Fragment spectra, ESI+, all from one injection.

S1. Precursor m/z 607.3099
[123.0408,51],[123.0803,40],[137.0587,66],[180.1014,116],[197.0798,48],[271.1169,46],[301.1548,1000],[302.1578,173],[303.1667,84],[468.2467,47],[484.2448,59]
Ion formula probably C33H43N4O7+. A better scan would help confirm this. It comes off at 5.4 min.
Peak formulas, by exact mass: 301.1548 = C17H21N2O3+ | 303.1667 = C12H23N4O5+ | 484.2448 = C26H34N3O6+

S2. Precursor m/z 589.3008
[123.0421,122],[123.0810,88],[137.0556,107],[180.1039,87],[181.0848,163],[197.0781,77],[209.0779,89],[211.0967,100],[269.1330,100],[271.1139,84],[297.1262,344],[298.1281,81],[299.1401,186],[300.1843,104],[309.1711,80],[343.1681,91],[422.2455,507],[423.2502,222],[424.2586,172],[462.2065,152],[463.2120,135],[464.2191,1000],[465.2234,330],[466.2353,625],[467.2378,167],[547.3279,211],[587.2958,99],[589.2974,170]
Likely formula C33H40N4O6 ([M+H]+, ion C33H41N4O6+). A better scan would help confirm this. It comes off at 5.3 min.
Ranked candidates for C33H40N4O6 [M+H]+: 13% CC=C1C(=CC2=NC(=Cc3[nH]c(CC4NC(=O)C(CC)=C4C)c(C)c3CCC(=O)O)C(CCC(=O)O)=C2C)NC(=O)C1C (in silico) | 87% none of these
Peak formulas, by exact mass: 211.0967 = C11H15O4+ | 269.1330 = C21H17+ | 271.1139 = C20H15O+ | 297.1262 = C20H15N3+• | 299.1401 = C17H19N2O3+ | 300.1843 = C18H24N2O2+• | 422.2455 = C25H32N3O3+ | 462.2065 = C31H28NO3+ | 463.2120 = C28H31O6+ | 464.2191 = C26H30N3O5+ | 466.2353 = C26H32N3O5+

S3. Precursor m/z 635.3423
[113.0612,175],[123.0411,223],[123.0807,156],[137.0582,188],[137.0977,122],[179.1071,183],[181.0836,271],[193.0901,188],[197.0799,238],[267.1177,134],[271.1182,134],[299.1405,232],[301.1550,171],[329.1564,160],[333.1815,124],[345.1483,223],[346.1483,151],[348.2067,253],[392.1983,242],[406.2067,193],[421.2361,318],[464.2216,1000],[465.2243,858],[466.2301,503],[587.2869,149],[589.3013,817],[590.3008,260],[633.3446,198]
Neutral losses: C2H6O to 589.3013. It comes off at 5.8 min.

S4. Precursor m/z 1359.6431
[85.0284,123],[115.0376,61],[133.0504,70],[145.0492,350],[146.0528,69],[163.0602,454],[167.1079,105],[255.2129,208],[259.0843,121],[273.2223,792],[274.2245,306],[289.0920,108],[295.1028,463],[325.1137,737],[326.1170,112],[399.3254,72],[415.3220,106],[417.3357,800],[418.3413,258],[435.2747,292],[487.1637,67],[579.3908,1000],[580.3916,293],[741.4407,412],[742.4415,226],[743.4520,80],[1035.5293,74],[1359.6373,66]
Fragments with one fitting formula: 167.1079 C10H15O2+, 85.0284 C4H5O2+. It comes off at 4.5 min.

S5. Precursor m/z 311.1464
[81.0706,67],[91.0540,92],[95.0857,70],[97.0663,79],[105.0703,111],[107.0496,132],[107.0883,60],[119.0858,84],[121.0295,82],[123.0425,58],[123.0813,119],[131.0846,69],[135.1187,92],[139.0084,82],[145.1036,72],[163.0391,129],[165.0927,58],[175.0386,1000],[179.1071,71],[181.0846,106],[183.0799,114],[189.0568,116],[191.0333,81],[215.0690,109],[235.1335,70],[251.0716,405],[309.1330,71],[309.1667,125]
Ion formula probably C14H24NaO6+. This spectrum alone may not be enough to confirm it. Some main peaks are unassigned, so the spectrum may be mixed. It comes off at 5.6 min.

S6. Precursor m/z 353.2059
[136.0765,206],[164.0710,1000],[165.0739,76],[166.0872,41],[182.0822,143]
Ion formula probably C18H29N2O5+. It comes off at 4.5 min.
Peak formulas, by exact mass: 136.0765 = C8H10NO+ | 164.0710 = C9H10NO2+ | 166.0872 = C9H12NO2+ | 182.0822 = C9H12NO3+

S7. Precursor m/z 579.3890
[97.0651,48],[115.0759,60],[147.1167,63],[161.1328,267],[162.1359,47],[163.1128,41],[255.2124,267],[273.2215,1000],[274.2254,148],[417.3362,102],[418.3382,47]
Likely Timosaponin a1, CC1CCC2(OC1)OC1CC3C4CCC5CC(OC6OC(CO)C(O)C(O)C6O)CCC5(C)C4CCC3(C)C1C2C or a close isomer (C33H54O8, [M+H]+). It comes off at 5.6 min.
Ranked candidates: 48% Timosaponin a1, CC1CCC2(OC1)OC1CC3C4CCC5CC(OC6OC(CO)C(O)C(O)C6O)CCC5(C)C4CCC3(C)C1C2C as [M+H]+ | 5% Asparagoside B, CC(CCC1(O)OC2CC3C4CCC5CC(O)CCC5(C)C4CCC3(C)C2C1C)COC1OC(CO)C(O)C(O)C1O as [M+H-H2O]+ | 3% CC1CCC2(OC1)OC1CC3C4CCC5CC(OC(O)C(O)=C(O)C(O)CCO)CCC5(C)C4CCC3(C)C1C2C as [M+H]+ | 44% none of these
Peak formulas, by exact mass: 97.0651 = C6H9O+ | 115.0759 = C6H11O2+ | 147.1167 = C11H15+ | 161.1328 = C12H17+ | 163.1128 = C11H15O+ | 255.2124 = C19H27+ | 273.2215 = C19H29O+ | 417.3362 = C27H45O3+

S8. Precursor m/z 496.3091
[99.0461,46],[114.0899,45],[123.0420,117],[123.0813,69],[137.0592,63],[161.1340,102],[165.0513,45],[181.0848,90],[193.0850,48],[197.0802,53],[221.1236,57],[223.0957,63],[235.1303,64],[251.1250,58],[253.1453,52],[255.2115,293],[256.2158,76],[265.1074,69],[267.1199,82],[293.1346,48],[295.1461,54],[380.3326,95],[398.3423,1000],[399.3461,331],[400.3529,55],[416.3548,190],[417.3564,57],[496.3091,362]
Ion formula probably C27H46NO5S+. Likely class: Steroids and steroid derivatives. It comes off at 5.5 min.
Ranked candidates for C27H45NO5S [M+H]+: 21% CC(C)CCCC(C)C1CCC2C3CC(=NO)C4=CC(OS(=O)(=O)O)CCC4(C)C3CCC12C | 79% none of these
Peak formulas, by exact mass: 253.1453 = C14H21O4+ | 255.2115 = C19H27+ | 265.1074 = C14H17O5+ | 267.1199 = C18H19S+ | 398.3423 = C27H44NO+ loss of H2O4S | 416.3548 = C27H46NO2+ loss of SO3 | 496.3091 = precursor

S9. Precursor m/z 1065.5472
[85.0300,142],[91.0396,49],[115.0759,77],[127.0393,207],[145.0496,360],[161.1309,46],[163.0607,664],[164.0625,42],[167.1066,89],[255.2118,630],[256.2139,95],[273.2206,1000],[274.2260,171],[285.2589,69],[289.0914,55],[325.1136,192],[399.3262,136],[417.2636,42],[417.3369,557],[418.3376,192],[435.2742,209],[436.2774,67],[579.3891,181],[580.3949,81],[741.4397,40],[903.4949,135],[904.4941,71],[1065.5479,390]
Ion formula probably C51H83O23+. Likely class: Steroids and steroid derivatives. What was isolated is the M+2 isotope of that ion. It comes off at 4.6 min.

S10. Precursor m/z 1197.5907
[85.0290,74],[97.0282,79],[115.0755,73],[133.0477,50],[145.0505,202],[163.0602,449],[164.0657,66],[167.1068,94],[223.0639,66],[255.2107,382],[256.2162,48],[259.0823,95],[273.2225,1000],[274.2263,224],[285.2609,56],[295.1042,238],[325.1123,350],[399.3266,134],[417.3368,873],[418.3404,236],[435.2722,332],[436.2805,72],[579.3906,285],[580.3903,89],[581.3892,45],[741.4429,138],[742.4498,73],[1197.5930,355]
Tentatively CC1CCC2(OC1)OC1CC3C4CCC5CC(OC6OC(CO)C(OC7OC(CO)C(O)C(OC8OC(CO)C(O)C(OC9OCC(O)C(O)C9O)C8O)C7OC7OC(CO)C(O)C(O)C7O)C(O)C6O)CCC5(C)C4CCC3(C)C1C2C or a related isomer (C56H92O27, [M+H]+). It comes off at 4.6 min.
Peak formulas, by exact mass: 85.0290 = C4H5O2+ | 97.0282 = C5H5O2+ | 115.0755 = C6H11O2+ | 145.0505 = C6H9O4+ | 163.0602 = C6H11O5+ | 167.1068 = C10H15O2+ | 255.2107 = C19H27+ | 259.0823 = C11H15O7+ | 273.2225 = C19H29O+ | 295.1042 = C11H19O9+ | 325.1123 = C12H21O10+ | 399.3266 = C27H43O2+ | 417.3368 = C27H45O3+ | 741.4429 = C39H65O13+ | 1197.5930 = precursor

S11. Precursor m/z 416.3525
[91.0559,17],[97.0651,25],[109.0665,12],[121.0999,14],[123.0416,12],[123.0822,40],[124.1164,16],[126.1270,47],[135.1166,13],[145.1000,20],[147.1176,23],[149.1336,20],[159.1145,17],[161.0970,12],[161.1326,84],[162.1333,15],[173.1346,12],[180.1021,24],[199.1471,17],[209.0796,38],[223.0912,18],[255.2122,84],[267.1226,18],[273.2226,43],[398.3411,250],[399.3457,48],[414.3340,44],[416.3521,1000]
[M+H]+ of C27H45NO2, probably Tomatidine, CC1CCC2(NC1)OC1CC3C4CCC5CC(O)CCC5(C)C4CCC3(C)C1C2C. A better scan would help confirm this. It comes off at 5.0 min.
Ranked candidates for C27H45NO2 [M+H]+: 75% Tomatidine, CC1CCC2(NC1)OC1CC3C4CCC5CC(O)CCC5(C)C4CCC3(C)C1C2C | 25% none of these
Peak formulas, by exact mass: 97.0651 = C6H9O+ | 135.1166 = C10H15+ | 147.1176 = C11H15+ | 149.1336 = C11H17+ | 161.0970 = C11H13O+ | 161.1326 = C12H17+ | 180.1021 = C10H14NO2+ | 255.2122 = C19H27+ | 273.2226 = C19H29O+ | 398.3411 = C27H44NO+ loss of H2O | 416.3521 = precursor

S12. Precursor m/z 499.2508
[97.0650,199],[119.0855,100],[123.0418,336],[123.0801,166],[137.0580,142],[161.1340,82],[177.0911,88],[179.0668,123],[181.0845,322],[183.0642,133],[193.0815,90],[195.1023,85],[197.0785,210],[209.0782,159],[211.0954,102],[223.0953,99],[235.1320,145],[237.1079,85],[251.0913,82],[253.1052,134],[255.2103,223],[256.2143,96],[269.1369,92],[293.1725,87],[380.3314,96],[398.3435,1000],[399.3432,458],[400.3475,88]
Fragments with one fitting formula: 119.0855 C9H11+. It comes off at 5.6 min.

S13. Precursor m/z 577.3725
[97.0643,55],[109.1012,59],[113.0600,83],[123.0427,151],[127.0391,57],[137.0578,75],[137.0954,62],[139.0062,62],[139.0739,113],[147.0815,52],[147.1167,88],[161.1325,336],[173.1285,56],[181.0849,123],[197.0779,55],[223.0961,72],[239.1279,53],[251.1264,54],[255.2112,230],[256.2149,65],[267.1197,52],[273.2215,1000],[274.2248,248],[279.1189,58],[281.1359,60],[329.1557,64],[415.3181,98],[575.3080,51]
Fragments with one fitting formula: 161.1325 C12H17+, 147.1167 C11H15+, 113.0600 C6H9O2+, 109.1012 C8H13+. It comes off at 5.5 min.

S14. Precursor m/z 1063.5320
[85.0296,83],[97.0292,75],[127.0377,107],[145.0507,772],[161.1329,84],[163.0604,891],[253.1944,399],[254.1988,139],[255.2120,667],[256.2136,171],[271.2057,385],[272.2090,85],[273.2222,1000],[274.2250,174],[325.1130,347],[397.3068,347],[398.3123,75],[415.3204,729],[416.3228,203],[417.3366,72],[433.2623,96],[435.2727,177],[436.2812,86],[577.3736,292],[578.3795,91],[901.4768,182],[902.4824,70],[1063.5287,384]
Tentatively CC(CCC1(O)OC2CC3C4CC=C5CC(OC6OC(CO)C(OC7OC(CO)C(O)C(O)C7OC7OC(CO)C(O)C(O)C7O)C(O)C6O)CCC5(C)C4CCC3(C)C2C1C)COC1OC(CO)C(O)C(O)C1O or a related isomer (C51H84O24, [M+H-H2O]+). It comes off at 4.5 min.
Peak formulas, by exact mass: 97.0292 = C5H5O2+ | 145.0507 = C6H9O4+ | 161.1329 = C12H17+ | 163.0604 = C6H11O5+ | 253.1944 = C19H25+ | 255.2120 = C19H27+ | 271.2057 = C19H27O+ | 273.2222 = C19H29O+ | 325.1130 = C12H21O10+ | 415.3204 = C27H43O3+ | 417.3366 = C27H45O3+ | 901.4768 = C45H73O18+ | 1063.5287 = precursor

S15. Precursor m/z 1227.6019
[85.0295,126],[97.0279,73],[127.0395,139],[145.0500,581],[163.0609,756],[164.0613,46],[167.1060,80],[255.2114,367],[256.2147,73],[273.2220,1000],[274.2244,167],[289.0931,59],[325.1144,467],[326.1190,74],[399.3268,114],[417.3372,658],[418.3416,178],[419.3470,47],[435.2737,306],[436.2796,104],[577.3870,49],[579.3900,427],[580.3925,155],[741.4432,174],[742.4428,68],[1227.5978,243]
Tentatively CC(CCC1(O)OC2CC3C4CCC5CC(OC6OC(CO)C(OC7OC(CO)C(O)C(OC8OC(CO)C(O)C(O)C8O)C7OC7OC(CO)C(O)C(O)C7O)C(O)C6O)CCC5(C)C4CCC3(C)C2C1C)COC1OC(CO)C(O)C(O)C1O or a related isomer (C57H96O29, [M+H-H2O]+). It comes off at 4.5 min.
Peak formulas, by exact mass: 85.0295 = C4H5O2+ | 97.0279 = C5H5O2+ | 127.0395 = C6H7O3+ | 145.0500 = C6H9O4+ | 163.0609 = C6H11O5+ | 255.2114 = C19H27+ | 273.2220 = C19H29O+ | 289.0931 = C12H17O8+ | 325.1144 = C12H21O10+ | 399.3268 = C27H43O2+ | 417.3372 = C27H45O3+ | 435.2737 = C25H39O6+ | 741.4432 = C39H65O13+ | 1227.5978 = precursor

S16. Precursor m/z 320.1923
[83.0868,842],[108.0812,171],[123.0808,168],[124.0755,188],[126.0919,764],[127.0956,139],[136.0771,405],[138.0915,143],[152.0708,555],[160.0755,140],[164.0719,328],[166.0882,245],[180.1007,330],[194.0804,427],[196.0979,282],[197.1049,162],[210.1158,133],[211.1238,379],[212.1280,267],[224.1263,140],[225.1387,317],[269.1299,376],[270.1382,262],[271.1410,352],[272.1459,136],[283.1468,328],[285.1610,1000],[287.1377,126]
Fragments with one fitting formula: 108.0812 C7H10N+. It comes off at 4.8 min.

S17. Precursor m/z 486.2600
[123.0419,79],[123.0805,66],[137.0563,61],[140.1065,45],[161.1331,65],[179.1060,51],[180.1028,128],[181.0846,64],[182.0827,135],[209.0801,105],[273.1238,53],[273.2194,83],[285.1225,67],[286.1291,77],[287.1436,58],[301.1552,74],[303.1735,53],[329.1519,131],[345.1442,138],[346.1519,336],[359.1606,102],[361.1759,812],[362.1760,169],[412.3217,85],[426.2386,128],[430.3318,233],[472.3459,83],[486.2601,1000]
Likely formula C26H35N3O6 ([M+H]+, ion C26H36N3O6+). A better scan would help confirm this. It comes off at 5.3 min.
Peak formulas, by exact mass: 140.1065 = C8H14NO+ | 161.1331 = C12H17+ | 180.1028 = C10H14NO2+ | 273.1238 = C15H17N2O3+ | 273.2194 = C14H29N2O3+ | 286.1291 = C13H20NO6+ | 301.1552 = C17H21N2O3+ | 329.1519 = C18H21N2O4+ | 345.1442 = C18H21N2O5+ | 346.1519 = C18H22N2O5+• | 359.1606 = C19H23N2O5+ | 361.1759 = C19H25N2O5+ | 362.1760 = C23H24NO3+ | 426.2386 = C24H32N3O4+ loss of C2H4O2 | 486.2601 = precursor

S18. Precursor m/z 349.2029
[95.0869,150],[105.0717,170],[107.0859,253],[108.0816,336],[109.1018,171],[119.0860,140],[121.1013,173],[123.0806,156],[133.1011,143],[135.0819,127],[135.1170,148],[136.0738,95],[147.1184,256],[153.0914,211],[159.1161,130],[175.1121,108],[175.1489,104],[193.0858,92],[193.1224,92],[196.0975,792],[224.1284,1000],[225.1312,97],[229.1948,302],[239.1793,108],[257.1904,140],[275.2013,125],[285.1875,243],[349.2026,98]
Neutral losses: CH2O2 + H2O to 285.1875. Fragments with one fitting formula: 135.1170 C10H15+, 133.1011 C10H13+, 121.1013 C9H13+, 119.0860 C9H11+, 109.1018 C8H13+, 108.0816 C7H10N+, 107.0859 C8H11+. It comes off at 4.9 min.

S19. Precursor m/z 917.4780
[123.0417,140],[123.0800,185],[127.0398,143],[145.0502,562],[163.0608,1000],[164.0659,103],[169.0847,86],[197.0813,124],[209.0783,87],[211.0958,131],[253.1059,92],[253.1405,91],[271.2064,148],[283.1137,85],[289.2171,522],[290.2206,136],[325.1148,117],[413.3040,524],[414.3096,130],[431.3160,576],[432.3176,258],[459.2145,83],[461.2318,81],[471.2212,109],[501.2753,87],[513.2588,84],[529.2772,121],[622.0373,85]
Ion formula probably C45H73O19+. It comes off at 6.0 min.
Peak formulas, by exact mass: 127.0398 = C6H7O3+ | 145.0502 = C6H9O4+ | 163.0608 = C6H11O5+ | 271.2064 = C19H27O+ | 283.1137 = C21H15O+ | 289.2171 = C19H29O2+ | 325.1148 = C12H21O10+ | 413.3040 = C27H41O3+ | 431.3160 = C27H43O4+ | 461.2318 = C29H33O5+ | 471.2212 = C23H35O10+

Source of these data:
Organism listed for the study: Homo sapiens
Instrument: maXis
Extract: ethanol
Method: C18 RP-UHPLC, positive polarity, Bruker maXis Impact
Title: CIAO C18-LC-MS/MS Positive Polarity
Keywords: fecal, plasma, food
